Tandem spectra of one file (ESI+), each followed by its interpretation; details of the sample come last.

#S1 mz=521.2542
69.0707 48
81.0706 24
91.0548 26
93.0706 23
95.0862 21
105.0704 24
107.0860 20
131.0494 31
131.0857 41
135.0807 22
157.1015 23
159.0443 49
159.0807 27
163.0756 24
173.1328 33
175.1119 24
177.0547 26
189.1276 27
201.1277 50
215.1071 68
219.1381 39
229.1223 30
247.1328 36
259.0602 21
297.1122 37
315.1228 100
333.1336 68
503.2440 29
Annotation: Neutral losses: H2O to 503.2440. Candidate ion formulas, none certain: C31H37O7+ (91% of fragment height). Under C31H37O7+: main product ions: 503.2440 C31H35O6+, 333.1336 C18H21O6+, 315.1228 C18H19O5+, 297.1122 C18H17O4+, 259.0602 C14H11O5+, 247.1328 C15H19O3+, 229.1223 C15H17O2+, 219.1381 C14H19O2+, 215.1071 C14H15O2+, 201.1277 C14H17O+, 189.1276 C13H17O+, 177.0547 C10H9O3+, 175.1119 C12H15O+, 173.1328 C13H17+, 163.0756 C10H11O2+, 159.0807 C11H11O+, 159.0443 C10H7O2+, 157.1015 C12H13+, 135.0807 C9H11O+, 131.0857 C10H11+, 131.0494 C9H7O+, 107.0860 C8H11+, 105.0704 C8H9+, 95.0862 C7H11+, 93.0706 C7H9+, 91.0548 C7H7+, 81.0706 C6H9+, 69.0707 C5H9+. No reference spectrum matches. Collision energy 27.5.

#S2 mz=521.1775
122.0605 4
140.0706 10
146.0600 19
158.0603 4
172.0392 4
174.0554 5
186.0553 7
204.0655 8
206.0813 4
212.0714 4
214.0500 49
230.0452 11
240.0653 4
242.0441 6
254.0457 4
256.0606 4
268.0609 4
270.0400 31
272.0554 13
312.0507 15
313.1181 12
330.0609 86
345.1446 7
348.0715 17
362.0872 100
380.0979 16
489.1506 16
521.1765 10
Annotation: Neutral losses: CH4O to 489.1506. Low-mass fragments fit 146.0600 C9H8NO+, 140.0706 C7H10NO2+. Candidate ion formulas, none certain: C24H29N2O11+ (97% of fragment height). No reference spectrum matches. Collision energy 27.5.

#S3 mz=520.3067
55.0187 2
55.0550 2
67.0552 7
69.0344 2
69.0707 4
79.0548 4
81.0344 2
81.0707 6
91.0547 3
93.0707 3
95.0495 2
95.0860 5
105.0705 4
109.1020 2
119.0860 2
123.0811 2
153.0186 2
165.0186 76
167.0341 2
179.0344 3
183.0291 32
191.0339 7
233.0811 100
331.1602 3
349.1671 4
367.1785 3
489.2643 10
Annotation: Candidate ion formulas, none certain: C32H42NO5+ (80% of fragment height). If right, neutral C32H41NO5, [M+H]+. Under C32H42NO5+: fragments: 489.2643 C31H37O5+, 233.0811 C13H13O4+, 191.0339 C10H7O4+, 183.0291 C8H7O5+, 165.0186 C8H5O4+, 95.0860 C7H11+, 81.0707 C6H9+, 79.0548 C6H7+, 67.0552 C5H7+. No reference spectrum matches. Collision energy 27.5.

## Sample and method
Source given for the study: Rhynchosia volubilis
Acquired on: Q Exactive
Project: Reference metabolome of Rhynchosia volubilis, several tissues, redundant spectra removed
